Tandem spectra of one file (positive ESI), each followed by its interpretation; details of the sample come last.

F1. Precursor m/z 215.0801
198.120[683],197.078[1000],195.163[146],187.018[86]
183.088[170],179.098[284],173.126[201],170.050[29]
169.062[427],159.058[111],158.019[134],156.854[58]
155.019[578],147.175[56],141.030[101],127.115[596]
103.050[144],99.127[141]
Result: Unassigned. Observed at 23 s.

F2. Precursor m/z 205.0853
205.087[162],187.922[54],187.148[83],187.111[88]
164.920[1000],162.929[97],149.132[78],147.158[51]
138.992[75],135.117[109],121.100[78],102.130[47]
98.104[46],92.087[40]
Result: Reads as inorganic or metal-containing ion. This scan alone may not settle the call. Estimated probability 0.78. Observed at 135 s.

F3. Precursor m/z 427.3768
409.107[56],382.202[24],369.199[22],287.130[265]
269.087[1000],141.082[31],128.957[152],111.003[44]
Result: Composition C26H51O4+; not identified further. This scan alone may not settle the call. Much of the strong signal is not assigned to this ion. Observed at 325 s.

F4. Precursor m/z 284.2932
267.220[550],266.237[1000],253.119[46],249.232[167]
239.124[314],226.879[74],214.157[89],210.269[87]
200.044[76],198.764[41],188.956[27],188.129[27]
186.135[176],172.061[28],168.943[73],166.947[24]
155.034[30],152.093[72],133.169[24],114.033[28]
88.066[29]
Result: Tentative composition C18H38NO+. Much of the strong signal is not assigned to this ion. Observed at 398 s.

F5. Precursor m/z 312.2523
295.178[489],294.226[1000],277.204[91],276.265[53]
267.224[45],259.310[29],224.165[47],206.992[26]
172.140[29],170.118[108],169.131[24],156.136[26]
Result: Composition C18H34NO3+; not identified further. This scan alone may not settle the call. Much of the strong signal is not assigned to this ion. Observed at 549 s.

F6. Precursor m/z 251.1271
241.987[1000],233.189[299],233.036[398],225.042[229]
223.976[365],223.063[190],215.179[110],191.143[115]
177.054[104] (C10H9O3+ (C4H10O lost)),175.016[106],168.039[123],163.148[114] (C12H19+ (C2O4 lost))
153.070[546] (C12H9+ (C2H10O4 lost)),149.132[112] (C11H17+),149.023[593] (C8H5O3+),147.117[119] (C11H15+)
144.927[146],140.025[108],137.096[157] (C9H13O+),135.117[198] (C10H15+)
133.101[107] (C10H13+),123.080[187] (C8H11O+),121.101[284] (C9H13+),109.101[249] (C8H13+)
107.085[160] (C8H11+),98.984[113],95.085[254] (C7H11+),95.049[175] (C6H7O+)
Result: Ion C14H19O4+, likely [M+H]+ of C14H18O4; structure open. Estimated probability 0.90. Observed at 572 s.

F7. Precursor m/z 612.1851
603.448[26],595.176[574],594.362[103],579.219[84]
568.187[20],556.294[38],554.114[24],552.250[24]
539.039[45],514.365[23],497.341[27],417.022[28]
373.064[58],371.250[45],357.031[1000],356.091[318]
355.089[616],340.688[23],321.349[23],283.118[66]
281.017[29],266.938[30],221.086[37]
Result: Reads as siloxane background ion. This scan alone may not settle the call. Estimated probability 0.93. Observed at 664 s.

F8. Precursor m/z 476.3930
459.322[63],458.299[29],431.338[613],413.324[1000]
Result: Losses from the precursor: C2H7N to 431.338. Formula candidates: C26H54NO6+ (score 0.81, explains 67%). If C26H54NO6+: fragment formulas: 431.338 C24H47O6+, 413.324 C24H45O5+. Observed at 988 s.

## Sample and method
Organism or sample type: Mus musculus
Acquired on: LTQ Orbitrap Velos
Sample metadata: extract: MPLEx chloroform/methanol, lipid phase; time: 1 days; material: brain cortex; method: LC-MS/MS lipidomics, positive mode, C18 150 mm; treatment: wild-type West Nile virus; strain: C57BL/6J
Study: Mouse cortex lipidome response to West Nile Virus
